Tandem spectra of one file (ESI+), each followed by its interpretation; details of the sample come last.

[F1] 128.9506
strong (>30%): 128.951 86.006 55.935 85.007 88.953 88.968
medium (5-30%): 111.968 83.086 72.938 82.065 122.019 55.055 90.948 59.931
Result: Likely inorganic or metal-containing ion. tR 6.1 min.

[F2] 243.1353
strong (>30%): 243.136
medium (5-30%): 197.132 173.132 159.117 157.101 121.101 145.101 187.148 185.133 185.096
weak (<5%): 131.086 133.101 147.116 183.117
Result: Tentative composition C14H20NaO2+. tR 6.1 min.
Fragment ions: 121.101 = C9H13+ | 131.086 = C10H11+ | 133.101 = C10H13+ | 145.101 = C11H13+ | 147.116 = C11H15+ | 157.101 = C12H13+ | 159.117 = C12H15+ | 173.132 = C13H17+ | 183.117 = C14H15+ | 185.133 = C14H17+ | 243.136 = C14H20NaO2+ precursor

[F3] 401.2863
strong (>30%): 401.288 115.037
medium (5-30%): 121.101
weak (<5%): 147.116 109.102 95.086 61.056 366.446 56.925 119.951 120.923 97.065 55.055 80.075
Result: Likely formula C20H42O6 ([M+Na]+, ion C20H42NaO6+). A better scan would help confirm this. tR 6.1 min.
Fragment ions: 55.055 = C4H7+ | 95.086 = C7H11+ | 97.065 = C6H9O+ | 109.102 = C8H13+ | 115.037 = C3H8NaO3+ | 121.101 = C9H13+ | 147.116 = C11H15+ | 401.288 = C20H42NaO6+ precursor

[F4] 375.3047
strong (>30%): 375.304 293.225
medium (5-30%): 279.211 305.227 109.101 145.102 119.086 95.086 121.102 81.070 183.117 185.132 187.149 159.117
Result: Tentative composition C28H39+. This ion alone may not settle the call. tR 6.1 min.
Fragment ions: 81.070 = C6H9+ | 95.086 = C7H11+ | 109.101 = C8H13+ | 119.086 = C9H11+ | 121.102 = C9H13+ | 145.102 = C11H13+ | 159.117 = C12H15+ | 183.117 = C14H15+ | 185.132 = C14H17+ | 187.149 = C14H19+ | 279.211 = C21H27+ | 293.225 = C22H29+ | 305.227 = C23H29+ | 375.304 = C28H39+ precursor

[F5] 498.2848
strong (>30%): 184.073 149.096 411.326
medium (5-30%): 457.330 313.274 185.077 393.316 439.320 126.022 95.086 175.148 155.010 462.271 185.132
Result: Likely the lipid LPS 16:0 (C22H44NO9P, [M+H]+). A better scan would help confirm this. tR 6.1 min.
Fragment ions: 95.086 = C7H11+ | 149.096 = C10H13O+ | 155.010 = C3H8O5P+ | 175.148 = C13H19+ | 184.073 = C5H15NO4P+ | 185.132 = C14H17+ | 313.274 = C19H37O3+

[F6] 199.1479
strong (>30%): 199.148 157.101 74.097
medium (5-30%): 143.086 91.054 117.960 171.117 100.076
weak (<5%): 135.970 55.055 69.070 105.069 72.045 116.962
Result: Tentative composition C15H19+. tR 6.2 min.
Fragment ions: 55.055 = C4H7+ | 69.070 = C5H9+ | 91.054 = C7H7+ | 105.069 = C8H9+ | 143.086 = C11H11+ | 157.101 = C12H13+ | 171.117 = C13H15+ | 199.148 = C15H19+ precursor

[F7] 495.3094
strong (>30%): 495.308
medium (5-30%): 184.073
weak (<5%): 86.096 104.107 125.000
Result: By mass alone: 104.107 C5H14NO+, 86.096 C5H12N+. tR 6.2 min.

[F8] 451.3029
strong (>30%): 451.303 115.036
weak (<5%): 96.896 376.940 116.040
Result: Tentative composition C24H44NaO6+. tR 6.2 min.
Fragment ions: 115.036 = C3H8NaO3+ | 451.303 = C24H44NaO6+ precursor

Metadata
Organism or sample type: Mus musculus
Instrument: Q Exactive
Time: post stress
Extract: methanol-water (1:1)
Sleep: sleep deprivation
Treatment: MV
Strain: C57BL/6N
Latitude and longitude as deposited: 42.06 N, 87.67 W
Method: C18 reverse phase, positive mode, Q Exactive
Material: stool
Dataset: ONR Primary - Stool
